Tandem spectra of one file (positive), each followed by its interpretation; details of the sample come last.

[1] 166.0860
* [120.0810,100] C8H10N+ phenylalanine immonium
* [166.0848,36] C9H12NO2+ (precursor)
* [121.0832,16]
* [84.9573,14]
* [143.9999,7]
* [125.9852,5]
* [102.9691,5]
ID: [M+H]+ of C9H11NO2, probably Phenylalanine, NC(Cc1ccccc1)C(=O)O. This scan alone may not settle the call. RT 42 s.
Possible structures for C9H11NO2 [M+H]+ (probability): Phenylalanine, NC(Cc1ccccc1)C(=O)O 83%; not listed 17%

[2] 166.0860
* [120.0806,100] C8H10N+ (loss of CH2O2)
* [166.0883,45]
* [103.0546,11] C8H7+ (loss of CH5NO2)
* [143.9972,9]
* [149.0573,7]
* [84.9583,5]
* [162.0005,5]
* [124.0881,5]
* [121.0841,4]
ID: Likely formula C9H11NO2 ([M+H]+, ion C9H12NO2+). This scan alone may not settle the call. RT 45 s.
Possible structures (probability): Cinnamic acid, O=C(O)C=Cc1ccccc1 as [M+NH4]+ 6%; Phenylalanine, NC(Cc1ccccc1)C(=O)O as [M+H]+ 6%; not listed 88%

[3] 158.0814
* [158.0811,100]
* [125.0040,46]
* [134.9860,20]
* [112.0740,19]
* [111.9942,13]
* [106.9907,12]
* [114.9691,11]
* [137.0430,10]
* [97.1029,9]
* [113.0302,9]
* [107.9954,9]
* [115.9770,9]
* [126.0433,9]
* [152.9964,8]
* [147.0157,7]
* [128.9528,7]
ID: Best ion formula, uncertain: C7H12NO3+. RT 54 s.

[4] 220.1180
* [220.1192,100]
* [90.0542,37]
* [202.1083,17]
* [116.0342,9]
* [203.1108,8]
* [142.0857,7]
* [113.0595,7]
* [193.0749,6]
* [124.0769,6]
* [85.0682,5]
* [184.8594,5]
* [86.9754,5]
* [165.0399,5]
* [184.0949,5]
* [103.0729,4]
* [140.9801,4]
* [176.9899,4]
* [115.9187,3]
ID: Fragments with one fitting formula: 116.0342 C4H6NO3+, 90.0542 C3H8NO2+. No confident formula. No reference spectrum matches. RT 60 s.

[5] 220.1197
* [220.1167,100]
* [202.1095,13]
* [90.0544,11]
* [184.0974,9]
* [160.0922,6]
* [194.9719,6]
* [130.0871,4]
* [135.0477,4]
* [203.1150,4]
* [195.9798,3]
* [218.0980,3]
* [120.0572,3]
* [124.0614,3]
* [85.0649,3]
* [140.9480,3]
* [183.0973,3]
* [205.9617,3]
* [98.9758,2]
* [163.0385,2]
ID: Neutral losses: H2O to 202.1095, 2 H2O to 184.0974. Fragments with one fitting formula: 85.0649 C5H9O+. No confident formula. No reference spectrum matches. RT 60 s.

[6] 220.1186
* [220.1174,100] C9H18NO5+ (precursor)
* [202.1057,40] C9H16NO4+ (loss of H2O)
* [90.0544,31] C3H8NO2+
* [98.0199,11]
* [103.0750,10] C5H11O2+ (piece *C(O)C(C)(C)CO)
* [95.0519,9]
* [156.1034,8]
* [116.0320,6]
* [112.9915,6]
* [118.0423,5]
* [218.1025,5]
* [84.9586,5]
* [155.0331,5]
* [124.0748,4] C7H10NO+ (loss of C2H8O4)
ID: [M+H]+ of C9H17NO5, probably pantothenic acid, CC(C)(CO)C(O)C(=O)NCCC(=O)O. Likely class: Organooxygen compounds. This scan alone may not settle the call. RT 63 s.
Possible structures for C9H17NO5 [M+H]+ (probability): pantothenic acid, CC(C)(CO)C(O)C(=O)NCCC(=O)O 86%; not listed 14%

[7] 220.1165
* [220.1176,100] C9H18NO5+ (precursor)
* [202.1064,39] C9H16NO4+ (loss of H2O)
* [90.0552,30] C3H8NO2+
* [103.0765,11]
* [184.0996,9]
* [202.9960,7]
* [175.9694,6]
* [183.9760,6]
* [124.0703,5]
* [130.0483,5]
* [176.0728,4]
ID: The ion is C9H18NO5+. This scan alone may not settle the call. RT 64 s.
Possible structures for C9H17NO5 [M+H]+ (probability): pantothenic acid, CC(C)(CO)C(O)C(=O)NCCC(=O)O 17%; not listed 83%

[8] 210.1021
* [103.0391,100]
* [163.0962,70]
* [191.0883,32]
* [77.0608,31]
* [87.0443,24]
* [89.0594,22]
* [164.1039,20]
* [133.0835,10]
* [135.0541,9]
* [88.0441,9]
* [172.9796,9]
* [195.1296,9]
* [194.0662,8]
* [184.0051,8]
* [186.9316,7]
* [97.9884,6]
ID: Fragments with one fitting formula: 87.0443 C4H7O2+. No confident formula. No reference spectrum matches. RT 69 s.

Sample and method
Organism or sample type: Homo sapiens
Instrument: maXis
Preparation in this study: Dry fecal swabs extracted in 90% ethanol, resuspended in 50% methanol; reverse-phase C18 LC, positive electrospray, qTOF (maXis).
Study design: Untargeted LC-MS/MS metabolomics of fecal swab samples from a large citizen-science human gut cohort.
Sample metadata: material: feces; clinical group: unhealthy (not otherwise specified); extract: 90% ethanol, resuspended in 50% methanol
Data set: AmericanGut3K dataset
